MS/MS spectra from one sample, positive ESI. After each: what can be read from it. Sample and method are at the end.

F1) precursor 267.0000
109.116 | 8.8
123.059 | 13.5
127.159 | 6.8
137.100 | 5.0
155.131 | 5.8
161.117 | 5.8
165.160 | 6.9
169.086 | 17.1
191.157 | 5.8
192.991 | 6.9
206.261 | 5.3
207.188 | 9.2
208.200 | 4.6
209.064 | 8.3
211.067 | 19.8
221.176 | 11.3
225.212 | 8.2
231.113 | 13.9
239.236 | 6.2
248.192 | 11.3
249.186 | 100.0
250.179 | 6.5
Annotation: Likely inorganic or metal-containing ion. A better scan would help confirm this. It comes off at 48.4 min.

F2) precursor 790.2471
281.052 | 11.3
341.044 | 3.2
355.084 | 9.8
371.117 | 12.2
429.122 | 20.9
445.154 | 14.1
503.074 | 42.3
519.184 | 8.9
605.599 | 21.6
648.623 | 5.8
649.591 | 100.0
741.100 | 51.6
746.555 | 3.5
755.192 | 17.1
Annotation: Likely siloxane background ion. A better scan would help confirm this. It comes off at 52.5 min.

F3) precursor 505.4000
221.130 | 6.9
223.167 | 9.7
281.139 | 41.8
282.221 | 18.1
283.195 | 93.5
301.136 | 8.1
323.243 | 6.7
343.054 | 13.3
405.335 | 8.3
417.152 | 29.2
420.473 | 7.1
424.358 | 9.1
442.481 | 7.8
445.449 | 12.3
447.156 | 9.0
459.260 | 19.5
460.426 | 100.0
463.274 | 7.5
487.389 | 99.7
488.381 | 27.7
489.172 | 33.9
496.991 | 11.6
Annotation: Tentative composition C30H53N2O4+. Much of the strong signal is not assigned to this ion. It comes off at 46.6 min.

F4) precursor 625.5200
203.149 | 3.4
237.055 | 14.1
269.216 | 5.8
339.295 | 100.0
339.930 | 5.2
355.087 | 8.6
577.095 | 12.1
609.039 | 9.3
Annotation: Composition C41H69O4+; not identified further. A better scan would help confirm this. Much of the strong signal is not assigned to this ion. It comes off at 52.7 min.

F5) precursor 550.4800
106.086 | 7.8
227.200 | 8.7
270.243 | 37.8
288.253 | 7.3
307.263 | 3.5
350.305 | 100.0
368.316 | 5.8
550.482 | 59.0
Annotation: Candidate ion formulas, none certain: C34H64NO4+ (100% of fragment height). The first would be C34H63NO4 as [M+H]+. Under C34H64NO4+: fragment formulas: 368.316 C22H42NO3+, 350.305 C22H40NO2+, 288.253 C16H34NO3+, 270.243 C16H32NO2+, 227.200 C14H27O2+, 106.086 C4H12NO2+. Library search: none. It comes off at 46.8 min.

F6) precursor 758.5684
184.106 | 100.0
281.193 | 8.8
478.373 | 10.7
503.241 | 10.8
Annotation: Tentative composition C42H81NO8P+. This ion alone may not settle the call. Much of the strong signal is not assigned to this ion. It comes off at 52.5 min.

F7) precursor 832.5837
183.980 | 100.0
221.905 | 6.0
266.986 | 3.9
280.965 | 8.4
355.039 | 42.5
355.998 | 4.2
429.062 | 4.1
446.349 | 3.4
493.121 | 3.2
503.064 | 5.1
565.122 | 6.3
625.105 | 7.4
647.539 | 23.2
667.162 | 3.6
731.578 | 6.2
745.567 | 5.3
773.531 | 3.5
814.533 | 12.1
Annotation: A weak lead: PC 40:7, C48H82NO8P, [M+H]+. It comes off at 50.3 min.

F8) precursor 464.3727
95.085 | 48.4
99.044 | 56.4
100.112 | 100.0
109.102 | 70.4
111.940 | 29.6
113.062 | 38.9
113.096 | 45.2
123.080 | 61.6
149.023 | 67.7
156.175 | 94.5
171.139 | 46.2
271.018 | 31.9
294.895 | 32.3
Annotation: Tentative composition C28H50NO4+. It comes off at 44.0 min.
Peaks: 171.139 C10H19O2+ | 156.175 C10H22N+ | 149.023 C8H5O3+ | 123.080 C8H11O+ | 113.096 C7H13O+ | 109.102 C8H13+ | 100.112 C6H14N+ | 99.044 C5H7O2+ | 95.085 C7H11+

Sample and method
Source: Mus musculus
Instrument: LTQ Orbitrap Velos
Method: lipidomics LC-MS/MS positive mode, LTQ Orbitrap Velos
Material: lung
Time: 2 days
Title: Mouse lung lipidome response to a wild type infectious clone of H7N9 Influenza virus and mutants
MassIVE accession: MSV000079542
